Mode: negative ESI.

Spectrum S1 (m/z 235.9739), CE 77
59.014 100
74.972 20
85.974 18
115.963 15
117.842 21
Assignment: Reads as inorganic or metal-containing ion. RT 649 s.

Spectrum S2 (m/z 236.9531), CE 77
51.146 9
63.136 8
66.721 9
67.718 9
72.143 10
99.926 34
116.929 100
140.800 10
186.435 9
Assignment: Reads as inorganic or metal-containing ion. This scan alone may not settle the call. RT 645 s.

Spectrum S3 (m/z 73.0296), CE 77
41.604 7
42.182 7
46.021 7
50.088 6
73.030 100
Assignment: The ion is C3H5O2-. This scan alone may not settle the call. RT 647 s.

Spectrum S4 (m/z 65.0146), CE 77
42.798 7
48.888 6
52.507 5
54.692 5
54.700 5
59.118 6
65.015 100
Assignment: The ion is C3HN2-. This scan alone may not settle the call. RT 648 s.

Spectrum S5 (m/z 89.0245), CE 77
43.019 40 C2H3O- (CH2O2 lost)
59.361 9
69.395 10
89.025 100 C3H5O3- precursor
Assignment: The ion is C3H5O3-. This scan alone may not settle the call. RT 650 s.

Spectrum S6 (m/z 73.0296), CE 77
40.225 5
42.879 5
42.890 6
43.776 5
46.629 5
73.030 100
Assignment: The ion is C3H5O2-. This scan alone may not settle the call. RT 651 s.

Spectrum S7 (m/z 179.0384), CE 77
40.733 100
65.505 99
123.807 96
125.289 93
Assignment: Tentative composition C6H11O4S-. This scan alone may not settle the call. Much of the strong signal is not assigned to this ion. RT 647 s.

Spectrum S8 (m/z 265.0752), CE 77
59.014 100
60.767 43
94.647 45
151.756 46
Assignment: The ion is C10H17O6S-. This scan alone may not settle the call. Much of the strong signal is not assigned to this ion. RT 650 s.

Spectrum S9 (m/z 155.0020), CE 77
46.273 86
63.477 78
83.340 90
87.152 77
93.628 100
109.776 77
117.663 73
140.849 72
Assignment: Tentative composition C3H7O5S-. This scan alone may not settle the call. Much of the strong signal is not assigned to this ion. RT 647 s.

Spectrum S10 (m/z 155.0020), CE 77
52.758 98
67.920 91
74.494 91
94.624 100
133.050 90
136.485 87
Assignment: Tentative composition C3H7O5S-. This scan alone may not settle the call. Much of the strong signal is not assigned to this ion. RT 644 s.

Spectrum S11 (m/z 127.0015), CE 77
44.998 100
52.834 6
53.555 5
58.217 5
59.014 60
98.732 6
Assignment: Probably not a sample metabolite as such: salt cluster ion, C3H4O4Na-. RT 645 s.

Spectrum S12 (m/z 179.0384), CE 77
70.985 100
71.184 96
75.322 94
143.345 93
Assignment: Tentative composition C6H11O4S-. This ion alone may not settle the call. Much of the strong signal is not assigned to this ion. RT 651 s.

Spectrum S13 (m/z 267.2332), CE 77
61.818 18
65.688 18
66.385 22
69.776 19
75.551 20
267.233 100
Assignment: Tentative composition C17H31O2-. This scan alone may not settle the call. RT 651 s.

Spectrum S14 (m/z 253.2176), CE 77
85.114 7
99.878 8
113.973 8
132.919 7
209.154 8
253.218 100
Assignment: C16H29O2-; most likely C16H30O2 as [M-H]-. No structure assigned. RT 650 s.

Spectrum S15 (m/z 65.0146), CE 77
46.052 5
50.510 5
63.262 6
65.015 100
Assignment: Tentative composition C3HN2-. This scan alone may not settle the call. RT 652 s.

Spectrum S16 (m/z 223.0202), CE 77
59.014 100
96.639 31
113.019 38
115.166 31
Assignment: Probably not a sample metabolite as such: salt cluster ion, C6H9O6Na2-. This scan alone may not settle the call. RT 648 s.

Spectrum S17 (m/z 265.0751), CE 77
59.014 100 C2H3O2-
72.583 16
113.446 15
130.982 20 C4H3O3S-
183.124 20
Assignment: Tentative composition C10H17O6S-. RT 646 s.

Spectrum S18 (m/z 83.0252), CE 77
40.007 7
41.015 39
53.999 4 C2NO- (CH3N lost)
83.025 100 C3H3N2O- precursor
Assignment: C3H3N2O-; most likely C3H4N2O as [M-H]-. No structure assigned. RT 647 s.
Ranked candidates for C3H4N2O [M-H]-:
- 1,3-Dihydroimidazol-2-one, O=c1[nH]cc[nH]1: 30%
- Cyanoacetamide, N#CCC(N)=O: 12%
- 1,5-dihydropyrazol-4-one, O=C1C=NNC1: 6%
- something else: 52%

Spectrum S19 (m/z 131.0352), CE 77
61.989 7
87.045 100 C4H7O2- (CO2 lost)
118.212 7
131.036 34 C5H7O4- precursor
Assignment: The ion is C5H7O4-. Class: Fatty Acyls. RT 649 s.

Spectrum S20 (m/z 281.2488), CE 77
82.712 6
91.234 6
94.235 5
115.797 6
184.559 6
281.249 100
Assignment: The ion is C18H33O2-. This scan alone may not settle the call. RT 647 s.

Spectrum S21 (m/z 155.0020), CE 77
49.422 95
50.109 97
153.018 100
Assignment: Tentative composition C3H7O5S-. This scan alone may not settle the call. Much of the strong signal is not assigned to this ion. RT 650 s.

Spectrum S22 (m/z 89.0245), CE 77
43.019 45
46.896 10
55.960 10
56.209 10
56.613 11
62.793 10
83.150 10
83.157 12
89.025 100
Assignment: The ion is C3H5O3-. This scan alone may not settle the call. RT 646 s.

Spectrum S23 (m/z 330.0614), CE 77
78.959 100 O3P-
89.464 18
134.048 37 C5H4N5-
195.006 18 C5H8O6P-
Assignment: Deoxyadenosine monophosphate, Nc1ncnc2c1ncn2C1CC(O)C(COP(=O)(O)O)O1 or a close isomer (C10H14N5O6P, [M-H]-). Class: Purine nucleotides. RT 651 s.

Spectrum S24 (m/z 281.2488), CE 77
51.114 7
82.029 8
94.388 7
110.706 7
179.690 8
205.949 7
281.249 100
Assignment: The ion is C18H33O2-. This scan alone may not settle the call. RT 651 s.

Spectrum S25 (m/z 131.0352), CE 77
61.447 7
86.146 8
87.045 100 C4H7O2- (CO2 lost)
131.035 29 C5H7O4- precursor
Assignment: The ion is C5H7O4-. Class: Fatty Acyls. This scan alone may not settle the call. RT 645 s.

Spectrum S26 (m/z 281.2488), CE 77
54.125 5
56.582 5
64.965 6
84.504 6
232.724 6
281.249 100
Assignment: The ion is C18H33O2-. This scan alone may not settle the call. RT 644 s.

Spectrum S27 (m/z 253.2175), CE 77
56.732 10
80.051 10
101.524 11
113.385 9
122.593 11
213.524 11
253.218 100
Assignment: The ion is C16H29O2-. This scan alone may not settle the call. RT 646 s.

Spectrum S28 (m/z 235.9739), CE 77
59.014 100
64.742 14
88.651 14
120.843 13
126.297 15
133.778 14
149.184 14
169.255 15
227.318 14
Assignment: Reads as inorganic or metal-containing ion. This scan alone may not settle the call. RT 646 s.

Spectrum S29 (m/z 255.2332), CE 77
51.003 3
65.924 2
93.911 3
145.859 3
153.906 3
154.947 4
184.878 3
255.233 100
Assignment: Tentative composition C16H31O2-. RT 650 s.

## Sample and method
Acquired on: Thermo Orbitrap Exploris 240
Run type: pooled QC
Run details: material: Bacterial cells
Title: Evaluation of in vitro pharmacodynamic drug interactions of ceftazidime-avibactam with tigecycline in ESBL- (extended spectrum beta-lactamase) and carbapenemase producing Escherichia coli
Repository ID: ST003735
